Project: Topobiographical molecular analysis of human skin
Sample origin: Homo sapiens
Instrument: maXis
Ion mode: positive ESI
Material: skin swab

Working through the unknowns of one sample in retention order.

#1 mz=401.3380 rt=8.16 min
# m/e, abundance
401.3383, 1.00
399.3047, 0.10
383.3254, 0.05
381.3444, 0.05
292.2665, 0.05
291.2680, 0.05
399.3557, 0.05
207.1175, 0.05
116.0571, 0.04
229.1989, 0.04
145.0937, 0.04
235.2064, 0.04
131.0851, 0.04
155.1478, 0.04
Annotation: Ion formula probably C27H45O2+. This scan alone may not settle the call.

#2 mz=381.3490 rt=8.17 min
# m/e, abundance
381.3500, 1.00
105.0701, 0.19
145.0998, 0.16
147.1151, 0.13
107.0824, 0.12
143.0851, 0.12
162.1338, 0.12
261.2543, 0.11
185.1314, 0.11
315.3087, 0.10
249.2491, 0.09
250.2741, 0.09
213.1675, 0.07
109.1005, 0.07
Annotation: Ion formula probably C28H45+. This scan alone may not settle the call.

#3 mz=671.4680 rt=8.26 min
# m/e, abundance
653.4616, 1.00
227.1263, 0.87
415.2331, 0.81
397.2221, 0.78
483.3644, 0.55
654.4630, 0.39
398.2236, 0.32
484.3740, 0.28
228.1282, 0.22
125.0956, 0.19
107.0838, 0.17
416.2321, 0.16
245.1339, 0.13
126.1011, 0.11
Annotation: Ion formula probably C37H67O10+.
Peak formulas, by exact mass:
- m/z 107.0838 C8H11+
- m/z 125.0956 C8H13O+
- m/z 227.1263 C12H19O4+
- m/z 245.1339 C19H17+
- m/z 397.2221 C21H33O7+
- m/z 415.2331 C21H35O8+
- m/z 483.3644 C28H51O6+ (loss of C9H16O4)
- m/z 653.4616 C37H65O9+ (loss of H2O)

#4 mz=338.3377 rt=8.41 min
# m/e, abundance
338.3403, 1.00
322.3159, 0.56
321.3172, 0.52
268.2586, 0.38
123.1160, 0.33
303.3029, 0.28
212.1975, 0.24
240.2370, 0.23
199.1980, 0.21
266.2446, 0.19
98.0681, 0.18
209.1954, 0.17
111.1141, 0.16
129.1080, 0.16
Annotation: Ion formula probably C22H44NO+. This scan alone may not settle the call.

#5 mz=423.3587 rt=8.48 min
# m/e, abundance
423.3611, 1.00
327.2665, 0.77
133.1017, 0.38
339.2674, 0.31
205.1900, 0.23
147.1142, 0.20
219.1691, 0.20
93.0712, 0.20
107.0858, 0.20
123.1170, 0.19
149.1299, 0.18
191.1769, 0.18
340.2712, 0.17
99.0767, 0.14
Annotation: C30H47O+; most likely C30H46O as [M+H]+. No structure assigned. This scan alone may not settle the call.
Peak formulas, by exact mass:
- m/z 93.0712 C7H9+
- m/z 107.0858 C8H11+
- m/z 123.1170 C9H15+
- m/z 133.1017 C10H13+
- m/z 147.1142 C11H15+
- m/z 149.1299 C11H17+
- m/z 191.1769 C14H23+
- m/z 327.2665 C23H35O+ (loss of C7H12)
- m/z 339.2674 C24H35O+ (loss of C6H12)
- m/z 423.3611 precursor

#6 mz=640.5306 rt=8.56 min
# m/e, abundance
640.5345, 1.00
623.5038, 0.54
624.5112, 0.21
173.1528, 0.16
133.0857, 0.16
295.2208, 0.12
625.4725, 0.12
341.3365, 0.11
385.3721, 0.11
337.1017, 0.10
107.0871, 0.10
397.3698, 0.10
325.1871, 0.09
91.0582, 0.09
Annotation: Ion formula probably C34H74NO9+. This scan alone may not settle the call.

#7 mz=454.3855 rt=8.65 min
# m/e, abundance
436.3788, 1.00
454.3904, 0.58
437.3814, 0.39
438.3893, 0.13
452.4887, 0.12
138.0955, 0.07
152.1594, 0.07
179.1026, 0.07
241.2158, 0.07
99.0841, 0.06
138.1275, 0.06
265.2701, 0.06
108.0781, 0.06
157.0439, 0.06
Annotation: Ion formula probably C27H52NO4+. This scan alone may not settle the call.
Peak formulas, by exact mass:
- m/z 138.1275 C9H16N+
- m/z 241.2158 C15H29O2+
- m/z 436.3788 C27H50NO3+ (loss of H2O)
- m/z 454.3904 precursor

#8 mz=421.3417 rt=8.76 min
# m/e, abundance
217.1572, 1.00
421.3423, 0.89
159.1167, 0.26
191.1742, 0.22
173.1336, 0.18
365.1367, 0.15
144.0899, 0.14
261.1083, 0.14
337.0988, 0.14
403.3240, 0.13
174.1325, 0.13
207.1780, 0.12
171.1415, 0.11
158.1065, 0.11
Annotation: Ion formula probably C30H45O+. This scan alone may not settle the call.

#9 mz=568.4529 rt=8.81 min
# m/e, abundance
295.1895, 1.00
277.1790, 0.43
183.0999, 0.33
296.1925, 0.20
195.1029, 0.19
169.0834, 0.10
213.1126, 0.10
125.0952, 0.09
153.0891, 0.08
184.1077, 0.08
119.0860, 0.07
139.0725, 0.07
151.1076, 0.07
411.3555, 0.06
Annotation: C33H62NO6+; most likely C33H58O6 as [M+NH4]+. No structure assigned.
Peak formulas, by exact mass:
- m/z 119.0860 C9H11+
- m/z 125.0952 C8H13O+
- m/z 153.0891 C9H13O2+
- m/z 169.0834 C9H13O3+
- m/z 183.0999 C10H15O3+
- m/z 213.1126 C11H17O4+
- m/z 277.1790 C17H25O3+
- m/z 295.1895 C17H27O4+

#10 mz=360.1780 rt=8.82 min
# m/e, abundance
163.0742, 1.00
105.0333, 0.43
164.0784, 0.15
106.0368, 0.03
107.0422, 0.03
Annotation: Likely Di(propylene glycol) dibenzoate, CC(COCC(C)OC(=O)c1ccccc1)OC(=O)c1ccccc1 or a close isomer (C20H22O5, [M+NH4]+). Class: Benzene and substituted derivatives.
Peak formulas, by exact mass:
- m/z 105.0333 C7H5O+
- m/z 163.0742 C10H11O2+ (loss of C10H15NO3)
Candidates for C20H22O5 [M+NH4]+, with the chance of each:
- Di(propylene glycol) dibenzoate, CC(COCC(C)OC(=O)c1ccccc1)OC(=O)c1ccccc1 34%
- 2-(2-benzoyloxypropoxy)propyl benzoate, CC(COC(=O)c1ccccc1)OCC(C)OC(=O)c1ccccc1 14%
- 2-(1-benzoyloxypropan-2-yloxy)propyl benzoate, CC(COC(=O)c1ccccc1)OC(C)COC(=O)c1ccccc1 6%
- 3-(3-benzoyloxypropoxy)propyl benzoate, O=C(OCCCOCCCOC(=O)c1ccccc1)c1ccccc1 4%
- other 42%

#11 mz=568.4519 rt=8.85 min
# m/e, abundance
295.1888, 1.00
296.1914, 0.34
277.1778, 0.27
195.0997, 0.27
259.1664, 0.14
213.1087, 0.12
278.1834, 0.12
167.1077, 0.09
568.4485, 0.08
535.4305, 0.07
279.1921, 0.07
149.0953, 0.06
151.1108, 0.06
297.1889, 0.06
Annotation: C33H62NO6+; most likely C33H58O6 as [M+NH4]+. No structure assigned. This scan alone may not settle the call.
Peak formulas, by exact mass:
- m/z 149.0953 C10H13O+
- m/z 151.1108 C10H15O+
- m/z 167.1077 C10H15O2+
- m/z 195.0997 C11H15O3+
- m/z 213.1087 C11H17O4+
- m/z 259.1664 C17H23O2+
- m/z 277.1778 C17H25O3+
- m/z 279.1921 C17H27O3+
- m/z 295.1888 C17H27O4+
- m/z 568.4485 precursor

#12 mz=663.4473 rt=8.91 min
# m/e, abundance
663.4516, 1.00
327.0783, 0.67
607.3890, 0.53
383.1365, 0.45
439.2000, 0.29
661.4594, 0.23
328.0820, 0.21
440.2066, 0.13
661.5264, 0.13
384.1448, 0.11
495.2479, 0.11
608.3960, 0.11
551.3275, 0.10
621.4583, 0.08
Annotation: [M+H]+ of C42H63O4P, probably Tris(2,4-di-tert-butylphenyl)phosphate, CC(C)(C)c1ccc(OP(=O)(Oc2ccc(C(C)(C)C)cc2C(C)(C)C)Oc2ccc(C(C)(C)C)cc2C(C)(C)C)c(C(C)(C)C)c1. Class: Organic phosphoric acids and derivatives.
Peak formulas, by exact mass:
- m/z 383.1365 C22H24O4P+
- m/z 439.2000 C26H32O4P+
- m/z 551.3275 C34H48O4P+ (loss of C8H16)
- m/z 607.3890 C38H56O4P+ (loss of C4H8)
- m/z 663.4516 precursor
Candidates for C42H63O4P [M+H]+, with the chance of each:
- Tris(2,4-di-tert-butylphenyl)phosphate, CC(C)(C)c1ccc(OP(=O)(Oc2ccc(C(C)(C)C)cc2C(C)(C)C)Oc2ccc(C(C)(C)C)cc2C(C)(C)C)c(C(C)(C)C)c1 70%
- other 30%

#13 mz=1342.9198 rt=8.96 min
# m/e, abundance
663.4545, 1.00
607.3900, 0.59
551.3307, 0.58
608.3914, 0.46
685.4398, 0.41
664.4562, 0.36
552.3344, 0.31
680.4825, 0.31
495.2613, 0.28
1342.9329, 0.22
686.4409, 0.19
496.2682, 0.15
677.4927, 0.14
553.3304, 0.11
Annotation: Ion formula probably C84H130NO8P2+. Another ion of the same compound would help confirm this. Some main peaks are unassigned, so the spectrum may be mixed.

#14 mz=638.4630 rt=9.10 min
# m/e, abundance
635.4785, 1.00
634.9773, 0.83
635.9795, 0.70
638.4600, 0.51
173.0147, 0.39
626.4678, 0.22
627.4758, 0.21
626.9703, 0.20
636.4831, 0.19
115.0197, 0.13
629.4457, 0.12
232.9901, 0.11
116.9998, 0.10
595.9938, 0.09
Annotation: Ion formula probably C34H65NNaO8+. Another ion of the same compound would help confirm this.

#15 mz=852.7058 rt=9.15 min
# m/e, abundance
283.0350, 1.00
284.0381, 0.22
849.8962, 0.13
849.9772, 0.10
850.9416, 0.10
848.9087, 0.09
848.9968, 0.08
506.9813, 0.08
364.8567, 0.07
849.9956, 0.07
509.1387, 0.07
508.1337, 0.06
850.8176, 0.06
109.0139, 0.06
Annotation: Ion formula probably C54H94NO6+. This scan alone may not settle the call. Some main peaks are unassigned, so the spectrum may be mixed.

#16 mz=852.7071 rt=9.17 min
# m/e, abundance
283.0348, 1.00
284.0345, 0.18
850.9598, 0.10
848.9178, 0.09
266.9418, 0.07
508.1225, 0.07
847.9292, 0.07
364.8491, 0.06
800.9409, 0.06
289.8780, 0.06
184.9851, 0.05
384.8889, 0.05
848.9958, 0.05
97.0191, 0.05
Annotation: Ion formula probably C54H94NO6+. This scan alone may not settle the call.

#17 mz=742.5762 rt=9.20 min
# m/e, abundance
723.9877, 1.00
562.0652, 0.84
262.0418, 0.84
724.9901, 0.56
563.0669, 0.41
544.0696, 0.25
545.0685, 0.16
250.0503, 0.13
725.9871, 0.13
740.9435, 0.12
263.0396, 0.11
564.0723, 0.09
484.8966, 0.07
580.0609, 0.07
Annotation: Ion formula probably C42H80NO9+. This scan alone may not settle the call. Some main peaks are unassigned, so the spectrum may be mixed.

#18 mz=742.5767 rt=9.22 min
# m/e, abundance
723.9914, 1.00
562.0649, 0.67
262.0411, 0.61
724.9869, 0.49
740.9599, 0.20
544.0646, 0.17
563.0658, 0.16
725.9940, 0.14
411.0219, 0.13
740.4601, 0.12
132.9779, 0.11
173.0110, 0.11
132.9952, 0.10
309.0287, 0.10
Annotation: Composition C42H80NO9+; not identified further. This scan alone may not settle the call. Some main peaks are unassigned, so the spectrum may be mixed.

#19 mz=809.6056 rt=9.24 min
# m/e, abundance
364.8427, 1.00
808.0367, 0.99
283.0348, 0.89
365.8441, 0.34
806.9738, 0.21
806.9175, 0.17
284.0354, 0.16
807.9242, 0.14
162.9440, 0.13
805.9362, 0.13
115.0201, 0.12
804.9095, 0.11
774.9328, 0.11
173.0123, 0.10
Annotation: Ion formula probably C42H86N2O10P+.

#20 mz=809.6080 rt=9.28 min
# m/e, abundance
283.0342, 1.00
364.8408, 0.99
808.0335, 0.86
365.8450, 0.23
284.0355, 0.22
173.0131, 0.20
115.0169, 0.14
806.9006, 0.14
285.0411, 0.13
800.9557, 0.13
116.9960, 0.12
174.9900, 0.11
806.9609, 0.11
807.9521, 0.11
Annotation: Ion formula probably C42H86N2O10P+. This scan alone may not settle the call.

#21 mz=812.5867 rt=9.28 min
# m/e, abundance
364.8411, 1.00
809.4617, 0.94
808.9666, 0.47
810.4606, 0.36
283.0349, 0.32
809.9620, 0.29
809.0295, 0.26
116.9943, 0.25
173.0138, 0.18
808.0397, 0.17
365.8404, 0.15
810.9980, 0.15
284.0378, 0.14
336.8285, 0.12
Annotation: Ion formula probably C45H82NO11+. Another ion of the same compound would help confirm this. Some main peaks are unassigned, so the spectrum may be mixed.

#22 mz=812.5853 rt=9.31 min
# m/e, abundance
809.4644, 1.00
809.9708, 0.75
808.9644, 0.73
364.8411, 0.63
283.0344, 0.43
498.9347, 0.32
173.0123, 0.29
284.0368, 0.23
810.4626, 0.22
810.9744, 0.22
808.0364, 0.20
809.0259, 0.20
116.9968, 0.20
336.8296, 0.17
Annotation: Ion formula probably C45H82NO11+. Another ion of the same compound would help confirm this. Some main peaks are unassigned, so the spectrum may be mixed.

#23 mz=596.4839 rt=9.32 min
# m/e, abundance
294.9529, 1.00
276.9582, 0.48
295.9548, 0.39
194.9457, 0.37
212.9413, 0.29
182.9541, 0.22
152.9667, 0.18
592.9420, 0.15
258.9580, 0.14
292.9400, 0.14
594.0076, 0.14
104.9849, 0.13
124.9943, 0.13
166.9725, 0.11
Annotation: Ion formula probably C35H66NO6+. This scan alone may not settle the call. Some main peaks are unassigned, so the spectrum may be mixed.

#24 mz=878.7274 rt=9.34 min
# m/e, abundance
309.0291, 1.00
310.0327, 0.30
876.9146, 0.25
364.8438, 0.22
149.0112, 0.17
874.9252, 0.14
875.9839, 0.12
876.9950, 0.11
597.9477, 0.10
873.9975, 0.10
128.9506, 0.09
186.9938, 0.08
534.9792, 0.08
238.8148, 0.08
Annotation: Ion formula probably C56H96NO6+.

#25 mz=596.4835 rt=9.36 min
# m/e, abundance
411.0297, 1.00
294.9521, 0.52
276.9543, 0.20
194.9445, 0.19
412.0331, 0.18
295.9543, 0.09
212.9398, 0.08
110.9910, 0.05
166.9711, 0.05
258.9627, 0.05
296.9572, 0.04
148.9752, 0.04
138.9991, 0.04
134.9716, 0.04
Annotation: Ion formula probably C35H66NO6+. This scan alone may not settle the call. Some main peaks are unassigned, so the spectrum may be mixed.

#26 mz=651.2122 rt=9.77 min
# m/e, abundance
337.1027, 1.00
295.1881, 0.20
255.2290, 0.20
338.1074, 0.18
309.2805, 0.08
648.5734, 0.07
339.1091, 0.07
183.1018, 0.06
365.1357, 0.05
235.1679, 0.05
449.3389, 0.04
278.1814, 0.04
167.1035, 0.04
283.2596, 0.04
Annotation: Ion formula probably C36H36NaO10+. This scan alone may not settle the call.
Peak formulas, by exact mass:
- m/z 183.1018 C10H15O3+

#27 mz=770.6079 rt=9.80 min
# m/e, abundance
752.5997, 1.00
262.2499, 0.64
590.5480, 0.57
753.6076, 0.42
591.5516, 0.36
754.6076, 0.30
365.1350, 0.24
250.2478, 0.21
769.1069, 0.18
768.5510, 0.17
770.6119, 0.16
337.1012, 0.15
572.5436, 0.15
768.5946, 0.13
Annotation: Probably HexCer 38:2;O3, C44H83NO9, as [M+H]+.
Peak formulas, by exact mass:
- m/z 262.2499 C18H32N+
- m/z 572.5436 C38H70NO2+ (loss of C6H14O7)
- m/z 590.5480 C38H72NO3+ (loss of C6H12O6)
- m/z 591.5516 C42H71O+ (loss of C2H13NO8)
- m/z 752.5997 C44H82NO8+ (loss of H2O)
- m/z 770.6119 precursor

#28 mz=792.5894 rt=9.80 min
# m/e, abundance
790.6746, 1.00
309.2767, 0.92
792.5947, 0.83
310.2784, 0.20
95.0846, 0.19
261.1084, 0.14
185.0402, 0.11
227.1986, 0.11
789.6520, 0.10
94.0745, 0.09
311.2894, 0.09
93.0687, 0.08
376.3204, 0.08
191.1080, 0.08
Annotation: Ion formula probably C44H83NNaO9+. Another ion of the same compound would help confirm this.
Peak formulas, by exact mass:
- m/z 95.0846 C7H11+
- m/z 185.0402 C6H10NaO5+
- m/z 227.1986 C14H27O2+
- m/z 311.2894 C20H39O2+
- m/z 792.5947 precursor

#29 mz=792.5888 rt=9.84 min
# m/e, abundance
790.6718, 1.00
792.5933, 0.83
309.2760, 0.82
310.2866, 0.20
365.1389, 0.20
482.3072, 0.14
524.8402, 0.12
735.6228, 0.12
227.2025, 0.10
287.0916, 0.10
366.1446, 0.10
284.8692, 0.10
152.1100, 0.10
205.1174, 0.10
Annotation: Composition C44H83NNaO9+; not identified further. Another ion of the same compound would help confirm this.
